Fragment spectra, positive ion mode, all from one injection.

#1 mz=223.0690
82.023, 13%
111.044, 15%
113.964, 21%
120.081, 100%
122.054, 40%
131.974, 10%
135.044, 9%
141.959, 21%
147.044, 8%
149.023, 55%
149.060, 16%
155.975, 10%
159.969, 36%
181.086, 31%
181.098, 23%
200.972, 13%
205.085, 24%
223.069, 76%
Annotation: The ion is C8H12N2NaO4+. Another ion of the same compound would help confirm this. tR 0.6 min.

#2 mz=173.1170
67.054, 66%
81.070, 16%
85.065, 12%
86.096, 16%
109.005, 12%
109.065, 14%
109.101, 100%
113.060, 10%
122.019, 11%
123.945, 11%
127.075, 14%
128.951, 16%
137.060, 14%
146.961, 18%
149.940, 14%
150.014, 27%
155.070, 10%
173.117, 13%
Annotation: Losses from the precursor: C2H6O to 127.075, CH2O2 + H2O to 109.101. Low-mass fragments fit 127.075 C7H11O2+, 113.060 C6H9O2+, 109.101 C8H13+, 85.065 C5H9O+, 81.070 C6H9+, 67.054 C5H7+. No formula scored well. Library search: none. tR 0.5 min.

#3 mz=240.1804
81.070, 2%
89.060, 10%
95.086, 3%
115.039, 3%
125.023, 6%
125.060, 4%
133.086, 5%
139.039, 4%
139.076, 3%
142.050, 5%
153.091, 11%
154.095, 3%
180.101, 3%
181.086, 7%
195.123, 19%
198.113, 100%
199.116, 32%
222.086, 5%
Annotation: Tentative composition C10H26NO5+. This scan alone may not settle the call. Much of the strong signal is not assigned to this ion. tR 0.5 min.

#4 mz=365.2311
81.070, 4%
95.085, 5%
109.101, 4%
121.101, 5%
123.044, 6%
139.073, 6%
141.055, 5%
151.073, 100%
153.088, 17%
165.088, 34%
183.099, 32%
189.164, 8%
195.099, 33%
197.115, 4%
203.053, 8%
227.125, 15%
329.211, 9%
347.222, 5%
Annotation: Low-mass fragments fit 123.044 C7H7O2+. No formula scored well. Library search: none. tR 0.5 min.

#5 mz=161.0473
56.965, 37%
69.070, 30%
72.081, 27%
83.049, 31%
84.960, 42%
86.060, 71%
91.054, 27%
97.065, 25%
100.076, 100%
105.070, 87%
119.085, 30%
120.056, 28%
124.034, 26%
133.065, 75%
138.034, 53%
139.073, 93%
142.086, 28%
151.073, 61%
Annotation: Low-mass fragments fit 100.076 C5H10NO+, 97.065 C6H9O+, 91.054 C7H7+, 86.060 C4H8NO+, 83.049 C5H7O+, 72.081 C4H10N+, 69.070 C5H9+. Commonly read as 91.054 (benzyl or tropylium), though other structures fit. No formula scored well. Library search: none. tR 0.7 min.

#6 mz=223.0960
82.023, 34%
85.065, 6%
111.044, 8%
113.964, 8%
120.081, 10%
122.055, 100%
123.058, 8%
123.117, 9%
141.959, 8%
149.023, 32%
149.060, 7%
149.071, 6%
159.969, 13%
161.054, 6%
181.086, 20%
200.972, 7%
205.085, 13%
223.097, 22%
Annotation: Losses from the precursor: H2O to 205.085, C2H2O to 181.086. Low-mass fragments fit 123.117 C9H15+, 120.081 C8H10N+, 111.044 C6H7O2+, 85.065 C5H9O+. No formula scored well. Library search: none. tR 0.5 min.

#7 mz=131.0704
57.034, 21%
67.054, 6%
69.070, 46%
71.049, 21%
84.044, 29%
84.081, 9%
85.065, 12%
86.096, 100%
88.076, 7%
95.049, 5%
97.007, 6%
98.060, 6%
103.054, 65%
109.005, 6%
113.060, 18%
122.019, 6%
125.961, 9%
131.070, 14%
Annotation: Losses from the precursor: H2O to 113.060, CH2O2 to 85.065, C2H4O2 to 71.049. Low-mass fragments fit 113.060 C6H9O2+, 85.065 C5H9O+, 84.044 C4H6NO+, 71.049 C4H7O+, 69.070 C5H9+, 67.054 C5H7+, 57.034 C3H5O+. Commonly read as 84.044 (glutamate or glutamine fragment), though other structures fit. No formula scored well. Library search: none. tR 0.6 min.

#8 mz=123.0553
53.039, 1% "C4H5+ loss of C2H2N2O"
67.054, 2% "C5H7+ loss of CN2O"
79.054, 2%
80.049, 7% "C5H6N+ loss of HNCO"
81.070, 2%
95.049, 9%
95.086, 1%
96.044, 4% "C5H6NO+ loss of HCN"
106.029, 1% "C6H4NO+ loss of NH3"
123.055, 100% "C6H7N2O+ precursor"
Annotation: The ion is C6H7N2O+. Confidence 1.00. tR 0.6 min.

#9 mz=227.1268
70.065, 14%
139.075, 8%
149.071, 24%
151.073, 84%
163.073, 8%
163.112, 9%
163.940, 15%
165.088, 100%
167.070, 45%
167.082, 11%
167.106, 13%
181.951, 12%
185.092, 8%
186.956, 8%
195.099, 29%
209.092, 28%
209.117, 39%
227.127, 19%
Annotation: Losses from the precursor: H2O to 209.117, C2H4O2 to 167.106. Low-mass fragments fit 167.082 C8H11N2O2+, 163.112 C11H15O+, 70.065 C4H8N+. No formula scored well. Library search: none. tR 0.6 min.

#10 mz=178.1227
58.065, 16% "C3H8N+"
68.050, 4% "C4H6N+"
84.044, 3% "C4H6NO+ loss of C7H10"
91.054, 8% "C7H7+ loss of C4H9NO"
95.049, 9% "C6H7O+ loss of C5H9N"
105.070, 8% "C8H9+ loss of C3H7NO"
119.049, 38% "C8H7O+ loss of C3H9N"
133.065, 12% "C9H9O+ loss of C2H7N"
133.101, 3% "C10H13+ loss of CH3NO"
135.044, 4%
136.076, 4% "C8H10NO+ loss of C3H6"
137.060, 4%
150.091, 6% "C9H12NO+ loss of C2H4"
151.087, 39%
160.039, 3%
160.076, 5%
161.060, 19%
178.123, 100% "C11H16NO+ precursor"
Annotation: The ion is C11H16NO+. Confidence 0.96. tR 0.5 min.
Ranked candidates for C11H16NO [M]+: 0.25 (2-formylphenyl)methyl-trimethylazanium, C[N+](C)(C)Cc1ccccc1C=O; 0.04 trimethyl(phenacyl)azanium, C[N+](C)(C)CC(=O)c1ccccc1; 0.03 (3-formylphenyl)methyl-trimethylazanium, C[N+](C)(C)Cc1cccc(C=O)c1; 0.68 not listed

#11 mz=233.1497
56.050, 8% "C3H6N+"
58.065, 3%
74.060, 100% "C3H8NO+"
84.044, 3%
86.096, 19% "C5H12N+"
101.071, 4%
132.102, 31% "C6H14NO2+"
169.133, 3%
177.091, 4%
187.144, 23% "C9H19N2O2+ loss of CH2O2"
205.086, 5%
215.139, 7% "C10H19N2O3+ loss of H2O"
233.150, 20% "C10H21N2O4+ precursor"
Annotation: C10H21N2O4+; most likely C10H20N2O4 as [M+H]+. No structure assigned. Class: Carboxylic acids and derivatives. Confidence 0.99. tR 0.6 min.
Ranked candidates for C10H20N2O4 [M+H]+: 0.30 Threonylleucine, CC(C)CC(NC(=O)C(N)C(C)O)C(=O)O; 0.10 Thr-Ile, CCC(C)C(NC(=O)C(N)C(C)O)C(=O)O; 0.60 not listed

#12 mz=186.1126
57.070, 100% "C4H9+"
67.054, 15% "C5H7+"
79.054, 10% "C6H7+"
81.070, 52% "C6H9+"
85.028, 51% "C4H5O2+"
85.065, 12% "C5H9O+"
93.070, 14% "C7H9+ loss of C2H7NO3"
102.055, 88% "C4H8NO2+ loss of C5H8O"
102.091, 100% "C5H12NO+ loss of C4H4O2"
103.095, 8%
121.101, 46%
122.104, 9%
123.080, 8% "C8H11O+ loss of CH5NO2"
123.117, 16%
125.060, 9% "C7H9O2+ loss of C2H7NO"
139.073, 9%
149.096, 10%
167.106, 27%
Annotation: C9H16NO3+; most likely C9H15NO3 as [M+H]+. No structure assigned. Confidence 0.83. tR 0.6 min.
Ranked candidates for C9H15NO3 [M+H]+: 0.07 CC(=O)CC(=O)NC(=O)CC(C)C (in silico); 0.06 2-methyl-N-(3-oxobutanoyl)butanamide, CCC(C)C(=O)NC(=O)CC(C)=O; 0.04 N-(3-oxobutanoyl)pentanamide, CCCCC(=O)NC(=O)CC(C)=O; 0.83 not listed

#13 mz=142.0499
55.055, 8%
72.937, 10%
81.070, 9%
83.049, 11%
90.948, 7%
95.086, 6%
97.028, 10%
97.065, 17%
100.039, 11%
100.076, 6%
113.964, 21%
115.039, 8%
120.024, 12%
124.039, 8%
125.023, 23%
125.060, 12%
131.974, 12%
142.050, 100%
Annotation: The ion is C6H8NO3+. This scan alone may not settle the call. tR 0.6 min.

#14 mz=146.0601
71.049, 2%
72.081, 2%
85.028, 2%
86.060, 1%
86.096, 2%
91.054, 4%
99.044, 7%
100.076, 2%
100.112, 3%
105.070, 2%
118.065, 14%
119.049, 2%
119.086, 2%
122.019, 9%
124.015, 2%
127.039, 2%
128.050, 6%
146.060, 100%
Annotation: The ion is C9H8NO+. tR 0.6 min.

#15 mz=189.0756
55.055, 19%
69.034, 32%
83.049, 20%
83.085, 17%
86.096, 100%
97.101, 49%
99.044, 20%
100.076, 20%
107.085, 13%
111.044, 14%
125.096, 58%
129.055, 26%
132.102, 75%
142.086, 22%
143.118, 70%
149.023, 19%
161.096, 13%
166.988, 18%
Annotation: Losses from the precursor: C2H4O2 to 129.055. Low-mass fragments fit 129.055 C6H9O3+, 111.044 C6H7O2+, 99.044 C5H7O2+, 83.085 C6H11+, 83.049 C5H7O+, 69.034 C4H5O+, 55.055 C4H7+. No formula scored well. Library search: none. tR 0.6 min.

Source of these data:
Organism: Alternaria
MS platform: Q Exactive
Method: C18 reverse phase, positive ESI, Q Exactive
Material: fungal culture extract
Extract: ethyl acetate
Time: 3 weeks
Dataset: Chemical and Genetic Fungal Diversity
Tags: LCMS, ALTERNARIA
Repository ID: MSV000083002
